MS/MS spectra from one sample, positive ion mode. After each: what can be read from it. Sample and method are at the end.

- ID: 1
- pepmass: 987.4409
987.4407 : 100 C45H72NaO22+ precursor
163.0599 : 5 C6H11O5+
145.0471 : 3 C4H10NaO4+
348.2599 : 3
502.2090 : 3
295.1009 : 3 C9H20NaO9+
273.2165 : 2
325.1110 : 2 C10H22NaO10+
274.2274 : 2
984.4269 : 2
85.0295 : 1
ID: Ion C45H72NaO22+, likely [M+Na]+ of C45H72O22; structure open. This ion alone may not settle the call. (p = 0.87). tR 5.0 min.

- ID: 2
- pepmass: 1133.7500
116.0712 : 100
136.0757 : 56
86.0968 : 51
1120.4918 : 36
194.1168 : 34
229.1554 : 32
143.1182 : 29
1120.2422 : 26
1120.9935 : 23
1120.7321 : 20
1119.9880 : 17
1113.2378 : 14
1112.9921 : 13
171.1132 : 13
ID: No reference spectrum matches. Formula: undetermined. Fragments with one fitting formula: 171.1132 C8H15N2O2+, 143.1182 C7H15N2O+, 116.0712 C5H10NO2+, 86.0968 C5H12N+. Possible markers: 86.0968 (leucine or isoleucine immonium). tR 5.1 min.

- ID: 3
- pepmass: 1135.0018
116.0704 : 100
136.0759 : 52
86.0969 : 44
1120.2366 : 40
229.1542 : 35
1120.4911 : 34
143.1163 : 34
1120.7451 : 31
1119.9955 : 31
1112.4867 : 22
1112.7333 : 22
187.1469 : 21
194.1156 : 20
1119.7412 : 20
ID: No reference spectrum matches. Formula: undetermined. Fragments with one fitting formula: 136.0759 C8H10NO+, 116.0704 C5H10NO2+, 86.0969 C5H12N+. Possible markers: 136.0759 (tyrosine immonium), 86.0969 (leucine or isoleucine immonium). tR 5.2 min.

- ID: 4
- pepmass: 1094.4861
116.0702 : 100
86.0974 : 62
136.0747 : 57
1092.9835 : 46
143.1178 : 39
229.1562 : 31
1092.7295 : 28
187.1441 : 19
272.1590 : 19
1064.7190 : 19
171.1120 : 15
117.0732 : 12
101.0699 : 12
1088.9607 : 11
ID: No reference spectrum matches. Formula: undetermined. Fragments with one fitting formula: 116.0702 C5H10NO2+. tR 5.2 min.

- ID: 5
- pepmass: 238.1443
178.1232 : 100 C11H16NO+
136.1122 : 30 C9H14N+
148.0746 : 17
109.0655 : 9 C7H9O+
121.0896 : 7
179.1277 : 6
119.0848 : 6 C9H11+
238.1415 : 5 C13H20NO3+ precursor
91.0547 : 5 C7H7+
150.1264 : 5
162.0928 : 3
108.0815 : 3
106.0654 : 2
137.0951 : 2
ID: Ion C13H20NO3+, likely [M+H]+ of C13H19NO3; structure open. (p = 0.86). tR 5.5 min.

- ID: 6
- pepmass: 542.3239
146.9818 : 100 C2H5NaO4P+
483.2472 : 82 C23H41NaO7P+
337.2743 : 67 C21H37O3+
542.3237 : 37 C26H50NNaO7P+ precursor
484.2530 : 27
338.2768 : 16
359.2546 : 6 C21H36NaO3+
164.9919 : 6 C2H7NaO5P+
263.2349 : 5 C16H32NaO+
123.1189 : 3
485.2531 : 3
95.0859 : 3
86.0980 : 3
109.1024 : 2
ID: Ion C26H50NNaO7P+, likely [M+Na]+ of C26H50NO7P; structure open. Likely class: Glycerophospholipids. (p = 1.00). tR 6.7 min.

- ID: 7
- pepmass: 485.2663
148.9970 : 100 C2H7NaO4P+
337.2714 : 78 C19H38NaO3+
485.2656 : 51 C23H43NaO7P+ precursor
338.2777 : 28
377.2649 : 9 C21H38NaO4+
95.0879 : 8
109.1021 : 7 C8H13+
119.0884 : 6
223.0333 : 6 C5H13NaO6P+
81.0709 : 5 C6H9+
263.2376 : 5 C18H31O+
359.2534 : 5
ID: Tentatively CCCCCC=CCC=CCCCCCCCC(=O)OCC(O)COP(=O)(O)OCC or a related isomer (C23H43O7P, [M+Na]+). Likely class: Glycerophospholipids. (p = 0.52). tR 7.4 min.
Ranked candidates for C23H43O7P [M+Na]+: CCCCCC=CCC=CCCCCCCCC(=O)OCC(O)COP(=O)(O)OCC 35%; CCCCCC=CCC=CCCCCCCCC(=O)OCC(O)COP(=O)(OC)OC (in silico) 7%; something else 58%

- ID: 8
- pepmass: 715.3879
715.3889 : 100 C34H60NaO14+ precursor
287.1103 : 73 C11H20NaO7+
451.2700 : 16 C25H39O7+
469.2745 : 14
349.1961 : 5 C27H25+
ID: Ion formula probably C34H60NaO14+. (p = 0.52). tR 8.1 min.

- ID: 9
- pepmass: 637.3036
581.2448 : 100 C29H43O8P2+
637.3071 : 45 C33H51O8P2+ precursor
582.2483 : 37
393.0863 : 28 C15H23O8P2+
525.1788 : 25 C25H35O8P2+
337.0243 : 21 C11H15O8P2+
526.1789 : 11
583.2543 : 8
469.1199 : 7 C21H27O8P2+
541.3849 : 5
239.0484 : 5
295.1081 : 5
394.0869 : 4
147.1142 : 4
ID: Ion formula probably C33H51O8P2+. (p = 0.58). tR 8.7 min.
Ranked candidates for C33H50O8P2 [M+H]+: CC(C)(C)c1ccc(OP2(=O)OCC3(CO2)COP(=O)(Oc2ccc(C(C)(C)C)cc2C(C)(C)C)OC3)c(C(C)(C)C)c1 47%; something else 53%

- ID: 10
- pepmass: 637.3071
581.2433 : 100 C29H43O8P2+
582.2469 : 38
525.1802 : 37 C25H35O8P2+
637.3075 : 37 C33H51O8P2+ precursor
393.0883 : 34 C15H23O8P2+
337.0243 : 28 C11H15O8P2+
526.1823 : 10
583.2495 : 7
147.1170 : 6 C11H15+
469.1164 : 6 C21H27O8P2+
394.0892 : 6
239.0469 : 4
338.0266 : 4
295.1078 : 2
ID: Ion formula probably C33H51O8P2+. (p = 0.58). tR 8.7 min.
Ranked candidates for C33H50O8P2 [M+H]+: CC(C)(C)c1ccc(OP2(=O)OCC3(CO2)COP(=O)(Oc2ccc(C(C)(C)C)cc2C(C)(C)C)OC3)c(C(C)(C)C)c1 47%; something else 53%

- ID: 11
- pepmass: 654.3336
581.2451 : 100 C29H43O8P2+
637.3053 : 80 C33H51O8P2+
638.3080 : 38
582.2490 : 30
525.1800 : 20 C25H35O8P2+
393.0868 : 17 C15H23O8P2+
526.1848 : 9
583.2471 : 7
337.0232 : 6 C11H15O8P2+
639.3182 : 4
394.0905 : 3
ID: Ion formula probably C33H54NO8P2+. The call may need more than this one scan. (p = 0.64). tR 8.7 min.
Ranked candidates for C33H50O8P2 [M+NH4]+: CC(C)(C)c1ccc(OP2(=O)OCC3(CO2)COP(=O)(Oc2ccc(C(C)(C)C)cc2C(C)(C)C)OC3)c(C(C)(C)C)c1 30%; something else 70%

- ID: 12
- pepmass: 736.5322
736.5337 : 100 C40H75NNaO9+ precursor
277.1791 : 9
306.2804 : 5 C20H36NO+
589.4521 : 3
137.0624 : 3
590.4467 : 3
249.1849 : 2 C16H25O2+
ID: Ion formula probably C40H75NNaO9+. This scan alone may not settle the call. (p = 0.82). tR 9.9 min.

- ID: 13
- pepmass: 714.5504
262.2532 : 100 C18H32N+
516.4774 : 28 C34H62NO2+
534.4891 : 22 C34H64NO3+
280.2638 : 16 C18H34NO+
263.2566 : 16
250.2540 : 12 C17H32N+
517.4791 : 11
504.4807 : 9
696.5389 : 9 C40H74NO8+
535.4897 : 7
518.4940 : 6 C34H64NO2+
712.4684 : 6
233.2262 : 5 C17H29+
712.9648 : 5
ID: Tentatively the lipid HexCer 34:2;O3 (C40H75NO9, [M+H]+). (p = 0.53). tR 9.9 min.

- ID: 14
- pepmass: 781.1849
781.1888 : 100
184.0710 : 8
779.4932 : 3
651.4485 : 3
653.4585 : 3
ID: Reads as siloxane background ion. This scan alone may not settle the call. (p = 0.93). tR 10.5 min.

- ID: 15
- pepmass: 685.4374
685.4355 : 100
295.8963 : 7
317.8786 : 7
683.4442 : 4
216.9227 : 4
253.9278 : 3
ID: The ion is C42H63NaO4P+. This ion alone may not settle the call. tR 11.7 min.

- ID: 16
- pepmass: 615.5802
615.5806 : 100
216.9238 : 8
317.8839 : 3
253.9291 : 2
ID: Reads as inorganic or metal-containing ion. This scan alone may not settle the call. (p = 0.78). tR 11.8 min.

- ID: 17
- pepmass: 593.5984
310.3113 : 100 C20H40NO+
311.3143 : 32
327.3382 : 31 C20H43N2O+
309.3263 : 20 C20H41N2+
328.3396 : 8
368.9555 : 7
593.5969 : 7 C38H77N2O2+ precursor
218.9205 : 4
312.3159 : 4
216.9207 : 4
ID: [M+H]+ of C38H76N2O2; probably CCCCCCCCCCCCCCCCCC(=O)NCCNC(=O)CCCCCCCCCCCCCCCCC or a near isomer. (p = 0.75). tR 11.8 min.
Ranked candidates for C38H76N2O2 [M+H]+: CCCCCCCCCCCCCCCCCC(=O)NCCNC(=O)CCCCCCCCCCCCCCCCC 75%; something else 25%

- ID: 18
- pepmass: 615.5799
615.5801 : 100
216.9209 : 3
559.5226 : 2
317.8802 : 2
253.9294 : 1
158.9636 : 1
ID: The ion is C38H76N2NaO2+. This ion alone may not settle the call. tR 11.9 min.

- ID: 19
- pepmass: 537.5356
282.2787 : 100 C18H36NO+
283.2830 : 24
299.3075 : 20 C18H39N2O+
281.2938 : 15
300.3096 : 6
537.5278 : 5
284.2881 : 3
ID: Tentatively N-[2-(hexadecanoylamino)ethyl]hexadecanamide, CCCCCCCCCCCCCCCC(=O)NCCNC(=O)CCCCCCCCCCCCCCC or a related isomer (C34H68N2O2, [M+H]+). This scan alone may not settle the call. (p = 0.60). tR 11.9 min.
Ranked candidates for C34H68N2O2 [M+H]+: N-[2-(hexadecanoylamino)ethyl]hexadecanamide, CCCCCCCCCCCCCCCC(=O)NCCNC(=O)CCCCCCCCCCCCCCC 60%; something else 40%

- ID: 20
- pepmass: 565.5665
282.2795 : 100 C18H36NO+
310.3112 : 89 C20H40NO+
299.3045 : 32 C18H39N2O+
311.3134 : 29
327.3375 : 23 C20H43N2O+
309.3283 : 20 C20H41N2+
283.2827 : 19
281.2957 : 15 C18H37N2+
565.5698 : 10 C36H73N2O2+ precursor
328.3407 : 6
184.8901 : 5
300.3094 : 5
563.3784 : 4
200.9511 : 4
ID: [M+H]+ of C36H72N2O2; probably N-[2-(hexadecanoylamino)ethyl]octadecanamide, CCCCCCCCCCCCCCCCCC(=O)NCCNC(=O)CCCCCCCCCCCCCCC or a near isomer. (p = 0.73). tR 13.1 min.
Ranked candidates for C36H72N2O2 [M+H]+: N-[2-(hexadecanoylamino)ethyl]octadecanamide, CCCCCCCCCCCCCCCCCC(=O)NCCNC(=O)CCCCCCCCCCCCCCC 73%; something else 27%

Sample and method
Source given for the study: food metagenome
MS platform: maXis
Study design: Food and beverage samples (tea, coffee, tomato, meat, milk and yogurt) were profiled by untargeted LC-MS/MS as part of a FoodOmics class project. The design is mainly a survey of food types, with some time-course tomato samples.
Sample metadata: method: C18 reversed-phase UHPLC, maXis Impact, positive mode; time: Day 4; material: tomato; extract: ethanol
Dataset: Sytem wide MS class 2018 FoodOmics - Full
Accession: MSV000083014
